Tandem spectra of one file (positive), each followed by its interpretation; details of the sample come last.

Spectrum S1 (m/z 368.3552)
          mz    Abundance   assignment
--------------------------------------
     86.0599           73    C4H8NO+
     88.0369           38
    137.9655           36
    141.0942           43
    165.1658           33
    167.0302           40
    194.0074           33
    196.9907           38
    204.9530           33
    309.2800          999 C20H37O2+ (C3H9N lost)
    310.2805          163
    311.1343           46
    320.1745           39
    341.1778           38
    366.1330           39
    368.3525          766 C23H46NO2+ (precursor)
Assignment: Tentative composition C23H46NO2+. This scan alone may not settle the call. Estimated probability 0.83. Elutes at 317 s.

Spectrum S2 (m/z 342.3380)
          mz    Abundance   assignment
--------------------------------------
     87.0274           74
    106.0893          108
    121.0665           74
    131.0024           50
    134.9291           68
    164.1123           79
    165.0135           76
    170.0772           89
    175.1057           89
    184.9941           60
    201.1632           53
    228.9959           87
    230.9463           55
    236.9316           55
    240.2712           66   C16H34N+
    274.8345           55
    283.2669          999 C18H35O2+ (C3H9N lost)
    284.2682          166
    285.2742           53
    296.0522           55
    298.2613           84
    299.2609           58
    302.0359           68
    310.2926           95
    321.1703           82
    329.1541           66
    331.0007           68
    342.3387          576 C21H44NO2+ (precursor)
Assignment: Tentative composition C21H44NO2+. Estimated probability 0.79. Elutes at 317 s.

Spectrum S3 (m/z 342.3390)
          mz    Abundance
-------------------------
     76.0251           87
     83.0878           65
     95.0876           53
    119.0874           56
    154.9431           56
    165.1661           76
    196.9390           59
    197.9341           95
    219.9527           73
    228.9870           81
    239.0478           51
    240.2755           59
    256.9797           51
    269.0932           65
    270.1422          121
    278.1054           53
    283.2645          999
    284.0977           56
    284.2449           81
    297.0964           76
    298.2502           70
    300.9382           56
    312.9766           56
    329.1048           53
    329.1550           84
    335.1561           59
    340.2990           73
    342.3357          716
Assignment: Mass differences fit C3H9N to 283.2645. Fragments with one fitting formula: 119.0874 C9H11+, 95.0876 C7H11+, 83.0878 C6H11+. No confident formula. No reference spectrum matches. Elutes at 318 s.

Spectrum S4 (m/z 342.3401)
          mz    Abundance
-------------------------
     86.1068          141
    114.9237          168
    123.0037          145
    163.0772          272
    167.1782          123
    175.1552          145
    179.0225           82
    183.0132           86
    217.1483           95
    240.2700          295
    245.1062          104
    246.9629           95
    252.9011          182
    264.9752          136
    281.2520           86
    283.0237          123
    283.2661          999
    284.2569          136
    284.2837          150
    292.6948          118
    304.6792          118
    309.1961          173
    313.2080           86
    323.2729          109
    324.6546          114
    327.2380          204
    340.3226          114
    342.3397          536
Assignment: Tentative composition C21H44NO2+. This scan alone may not settle the call. Elutes at 319 s.

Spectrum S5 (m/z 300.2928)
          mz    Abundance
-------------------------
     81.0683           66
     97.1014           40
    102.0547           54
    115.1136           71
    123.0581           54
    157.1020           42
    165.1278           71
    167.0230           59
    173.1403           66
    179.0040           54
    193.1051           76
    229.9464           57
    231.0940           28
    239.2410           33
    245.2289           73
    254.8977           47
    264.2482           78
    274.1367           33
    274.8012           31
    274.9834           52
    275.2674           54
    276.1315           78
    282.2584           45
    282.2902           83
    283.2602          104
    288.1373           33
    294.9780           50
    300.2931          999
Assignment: Composition C18H38NO2+; not identified further. This scan alone may not settle the call. Elutes at 330 s.

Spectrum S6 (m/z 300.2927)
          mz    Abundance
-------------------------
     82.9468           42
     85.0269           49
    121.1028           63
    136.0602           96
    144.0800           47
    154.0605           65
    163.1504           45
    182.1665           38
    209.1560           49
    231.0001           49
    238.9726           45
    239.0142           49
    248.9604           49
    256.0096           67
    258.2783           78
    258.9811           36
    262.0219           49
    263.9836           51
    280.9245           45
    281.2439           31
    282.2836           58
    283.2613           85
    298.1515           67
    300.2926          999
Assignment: Tentative composition C18H38NO2+. This scan alone may not settle the call. Elutes at 332 s.

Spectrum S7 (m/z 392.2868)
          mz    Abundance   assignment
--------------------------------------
    109.1040           67
    121.1063          106
    123.1142          103
    126.0236          999  C2H8NO3S+
    127.0266          128
    140.9170           79
    145.0524           55    C6H9O4+
    195.1305           55
    220.9232           85
    252.0156           85
    261.8844           58
    262.8470           52
    288.8766           55
    289.9416           64
    295.0081           61
    303.1534           64
    306.9148           67
    314.1132           85
    316.1323           42
    320.9880          173
    324.0824           76
    334.9488           67
    353.7000           70
    354.1525           55
    358.2313           55
    377.0144           85
    390.2595           70
    392.2855          480 C20H42NO4S+ (precursor)
Assignment: Likely Tau-C18:0, CCCCCCCCCCCCCCCCCC(=O)NCCS(=O)(=O)O or a close isomer (C20H41NO4S, [M+H]+). Class: Fatty Acyls. Estimated probability 0.75. Elutes at 335 s.
Chance of each structure for C20H41NO4S [M+H]+: Tau-C18:0, CCCCCCCCCCCCCCCCCC(=O)NCCS(=O)(=O)O, p=0.43 | not listed, p=0.57

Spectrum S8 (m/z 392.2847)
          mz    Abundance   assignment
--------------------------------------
     76.0422           97
     83.0857           75     C6H11+
     85.1026          141     C6H13+
     95.0874           83     C7H11+
    108.0147           94
    109.9474           91
    126.0234          999  C2H8NO3S+
    127.0220          116    C6H7OS+
    128.0210          147
    149.0221           58
    167.0492           61
    230.9524           72
    239.0712           80
    239.9855           69
    247.0908           91
    253.9829           75
    264.2681           66
    267.2644           61
    281.9626           61
    282.1659           72
    310.1015          111
    315.3010           61
    330.6695          125
    333.2747           66
    350.8485           75
    355.0497           89
    373.2579          100
    392.2871          700 C20H42NO4S+ (precursor)
Assignment: Likely Tau-C18:0, CCCCCCCCCCCCCCCCCC(=O)NCCS(=O)(=O)O or a close isomer (C20H41NO4S, [M+H]+). Class: Fatty Acyls. Estimated probability 0.75. Elutes at 338 s.
Chance of each structure for C20H41NO4S [M+H]+: Tau-C18:0, CCCCCCCCCCCCCCCCCC(=O)NCCS(=O)(=O)O, p=0.43 | not listed, p=0.57

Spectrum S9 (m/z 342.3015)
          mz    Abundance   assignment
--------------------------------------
     81.0693           53      C6H9+
     86.0616          999    C4H8NO+
     87.0454           72    C4H7O2+
    104.0721          643  C4H10NO2+
    148.0667           56
    158.9275           56
    176.9389           48
    187.0963           56
    192.9138           53
    199.1258           64
    206.9944           88
    231.2209           64
    235.1729          104
    254.8445           64
    256.0023          109
    257.0839           82
    267.9524           85
    283.2097           66
    283.2604           48
    284.2598           53 C17H34NO2+ (C3H6O lost)
    295.2603           69
    307.9634           80
    313.2071           58
    317.9565           61
    327.1703           66
    338.2455           64
    342.3054          792 C20H40NO3+ (precursor)
Assignment: Tentatively GABA-C16:0, CCCCCCCCCCCCCCCC(=O)NCCCC(=O)O or a related isomer (C20H39NO3, [M+H]+). Estimated probability 0.52. Elutes at 342 s.
Chance of each structure for C20H39NO3 [M+H]+: GABA-C16:0, CCCCCCCCCCCCCCCC(=O)NCCCC(=O)O, p=0.52 | not listed, p=0.48

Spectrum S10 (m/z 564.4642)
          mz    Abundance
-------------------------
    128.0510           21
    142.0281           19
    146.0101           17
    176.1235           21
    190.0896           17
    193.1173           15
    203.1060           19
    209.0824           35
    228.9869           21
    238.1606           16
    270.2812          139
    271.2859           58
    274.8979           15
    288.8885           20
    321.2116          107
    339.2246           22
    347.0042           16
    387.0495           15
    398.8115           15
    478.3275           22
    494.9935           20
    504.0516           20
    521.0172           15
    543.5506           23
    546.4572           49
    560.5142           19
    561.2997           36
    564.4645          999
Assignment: Mass differences fit H2O to 546.4572. Fragments with one fitting formula: 128.0510 C9H6N+. No confident formula. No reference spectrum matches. Elutes at 343 s.

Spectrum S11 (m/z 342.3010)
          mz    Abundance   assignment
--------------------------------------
     85.1004          253     C6H13+
     86.0604          999    C4H8NO+
     87.0451          275    C4H7O2+
     87.9629           44
     99.1192           88     C7H15+
    104.0734          169
    105.0328           62
    111.9095           92
    135.1242           70
    136.0635           88
    163.0835           73
    169.0904           92
    229.0463           48
    234.1487           77
    239.2447           77
    240.2747           92
    247.0965           81
    256.0506           81
    277.0800           55
    277.1116          107
    287.1106           55
    292.9569          114
    294.9693           88
    299.3070          140
    310.9969           51
    340.2885          147
    342.3041          881 C20H40NO3+ (precursor)
Assignment: Tentatively GABA-C16:0, CCCCCCCCCCCCCCCC(=O)NCCCC(=O)O or a related isomer (C20H39NO3, [M+H]+). Estimated probability 0.50. Elutes at 343 s.
Chance of each structure for C20H39NO3 [M+H]+: GABA-C16:0, CCCCCCCCCCCCCCCC(=O)NCCCC(=O)O, p=0.50 | not listed, p=0.50

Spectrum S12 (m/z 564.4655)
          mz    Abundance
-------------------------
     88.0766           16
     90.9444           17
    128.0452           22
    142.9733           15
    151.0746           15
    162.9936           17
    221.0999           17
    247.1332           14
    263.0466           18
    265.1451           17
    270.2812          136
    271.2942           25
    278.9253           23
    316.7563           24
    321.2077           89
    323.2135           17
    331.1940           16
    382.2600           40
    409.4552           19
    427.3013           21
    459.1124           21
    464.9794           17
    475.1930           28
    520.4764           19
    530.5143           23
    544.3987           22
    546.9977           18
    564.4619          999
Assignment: Mass differences fit CO2 to 520.4764. Fragments with one fitting formula: 88.0766 C4H10NO+. No confident formula. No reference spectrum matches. Elutes at 344 s.

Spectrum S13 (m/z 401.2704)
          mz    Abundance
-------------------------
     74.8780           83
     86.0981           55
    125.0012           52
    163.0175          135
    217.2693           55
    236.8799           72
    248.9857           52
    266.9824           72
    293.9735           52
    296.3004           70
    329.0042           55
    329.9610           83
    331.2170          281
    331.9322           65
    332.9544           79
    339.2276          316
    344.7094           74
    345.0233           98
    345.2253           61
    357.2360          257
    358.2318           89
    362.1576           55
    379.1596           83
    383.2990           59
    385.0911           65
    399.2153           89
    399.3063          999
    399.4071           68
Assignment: Tentative composition C23H38NaO4+. This ion alone may not settle the call. Elutes at 348 s.

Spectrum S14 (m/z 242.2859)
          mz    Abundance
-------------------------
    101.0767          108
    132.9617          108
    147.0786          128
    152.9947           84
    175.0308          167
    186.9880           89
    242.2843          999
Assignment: Tentative composition C16H36N+. This scan alone may not settle the call. Elutes at 350 s.

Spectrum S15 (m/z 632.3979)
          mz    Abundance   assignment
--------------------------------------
     85.1025           22     C6H13+
    105.0013           32   C3H5O2S+
    107.0163           25   C3H7O2S+
    111.1206           48
    130.0356          115
    132.0284           22
    144.0171           40
    174.0255           39   C2H8NO8+
    184.0709           31
    196.0482           29  C5H10NO7+
    357.2747           22 C19H37N2O4+
    383.7883           22
    400.3279          140
    410.3109           28
    419.4704           28
    466.7955           25
    483.8466           21
    493.4232           22
    503.2158           25
    503.3556          200 C26H51N2O5S+
    504.3517           87
    505.3607           26
    506.3579           37 C26H52NO6S+
    557.2662           21
    557.3643           77 C29H53N2O6S+ (C2H5NO2 lost)
    558.3762           39 C28H52N3O8+ (C3H6S lost)
    589.2148           22
    632.3953          999 C31H58N3O8S+ (precursor)
Assignment: Ion C31H58N3O8S+, likely [M+H]+ of C31H57N3O8S; structure open. Class: Carboxylic acids and derivatives. This scan alone may not settle the call. Estimated probability 0.87. Elutes at 351 s.
Chance of each structure for C31H57N3O8S [M+H]+: CCCCCCCCCCCCCCCCCCOC(=O)CCSCC(NC(=O)CCC(N)C(=O)O)C(=O)NCC(=O)O (in silico), p=0.18 | not listed, p=0.82

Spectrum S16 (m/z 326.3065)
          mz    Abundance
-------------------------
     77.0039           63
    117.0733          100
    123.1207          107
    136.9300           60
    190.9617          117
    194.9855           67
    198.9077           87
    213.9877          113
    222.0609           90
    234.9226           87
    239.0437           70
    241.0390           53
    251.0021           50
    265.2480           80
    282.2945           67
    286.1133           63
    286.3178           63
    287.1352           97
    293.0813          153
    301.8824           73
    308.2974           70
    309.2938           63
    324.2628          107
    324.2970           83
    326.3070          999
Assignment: Tentative composition C20H40NO2+. Elutes at 351 s.

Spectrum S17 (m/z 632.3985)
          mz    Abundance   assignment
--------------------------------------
    105.0002           77
    130.0351           60
    132.0288           37   C4H6NO4+
    141.1690           55
    144.0106          106
    155.0467           41  C6H7N2O3+
    158.0315           34   C2H8NO7+
    216.0359           31 C8H10NO4S+
    222.9700           34
    234.0429           51
    251.0642           41
    400.3214          123
    401.3300           42
    404.2209           36 C18H34N3O5S+
    450.6801           38
    486.3193           43
    503.3578          233 C26H51N2O5S+
    504.1956           37
    504.3552           45
    518.2471           44
    522.8459           31
    534.4691           34
    546.2095           34
    547.0516           31
    552.0504           32
    557.3653          104 C29H53N2O6S+ (C2H5NO2 lost)
    611.8499           39
    632.3956          999 C31H58N3O8S+ (precursor)
Assignment: Ion C31H58N3O8S+, likely [M+H]+ of C31H57N3O8S; structure open. Class: Carboxylic acids and derivatives. This scan alone may not settle the call. Estimated probability 0.85. Elutes at 362 s.
Chance of each structure for C31H57N3O8S [M+H]+: CCCCCCCCCCCCCCCCCCOC(=O)CCSCC(NC(=O)CCC(N)C(=O)O)C(=O)NCC(=O)O (in silico), p=0.18 | not listed, p=0.82

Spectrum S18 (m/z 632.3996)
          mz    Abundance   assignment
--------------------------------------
     76.0395          173   C2H6NO2+
    111.1158          104
    130.0318          104   C5H8NOS+
    141.1609          141
    223.2446          118    C16H31+
    233.8602          164
    241.7962          136
    264.2715          209   C18H34N+
    271.0763          104
    286.8709          123
    325.9823          114
    351.2009          109
    393.0645          136
    400.3223          245
    401.2415          136 C21H37O5S+
    408.1834          136 C16H30N3O7S+
    466.9559          118
    480.7426          173
    503.3521          322
    504.3547          254
    519.2845          100
    541.1738          100
    557.3679          218 C29H53N2O6S+ (C2H5NO2 lost)
    558.7113          141
    586.7026          118
    610.2051          200
    630.3182          100
    632.3975          999 C31H58N3O8S+ (precursor)
Assignment: Ion C31H58N3O8S+, likely [M+H]+ of C31H57N3O8S; structure open. Class: Carboxylic acids and derivatives. This scan alone may not settle the call. Estimated probability 0.82. Elutes at 363 s.
Chance of each structure for C31H57N3O8S [M+H]+: CCCCCCCCCCCCCCCCCCOC(=O)CCSCC(NC(=O)CCC(N)C(=O)O)C(=O)NCC(=O)O (in silico), p=0.18 | not listed, p=0.82

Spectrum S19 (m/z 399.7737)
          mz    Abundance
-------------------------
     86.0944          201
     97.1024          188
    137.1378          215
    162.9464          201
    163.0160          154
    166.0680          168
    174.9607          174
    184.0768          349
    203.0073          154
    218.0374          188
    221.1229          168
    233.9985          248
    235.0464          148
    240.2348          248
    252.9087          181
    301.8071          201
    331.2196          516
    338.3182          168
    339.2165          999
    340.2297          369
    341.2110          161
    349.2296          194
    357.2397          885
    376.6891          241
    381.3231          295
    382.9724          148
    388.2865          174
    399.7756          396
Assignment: Fragments with one fitting formula: 97.1024 C7H13+. No confident formula. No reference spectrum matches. Elutes at 365 s.

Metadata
Organism: Mus musculus
Mass spectrometer: Bruker impact HD (Q-TOF)
Preparation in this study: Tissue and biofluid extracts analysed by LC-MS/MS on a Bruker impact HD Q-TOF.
Time: embryonic day 17.5
Material: fetal brain
Treatment: saline (vehicle control)
Study: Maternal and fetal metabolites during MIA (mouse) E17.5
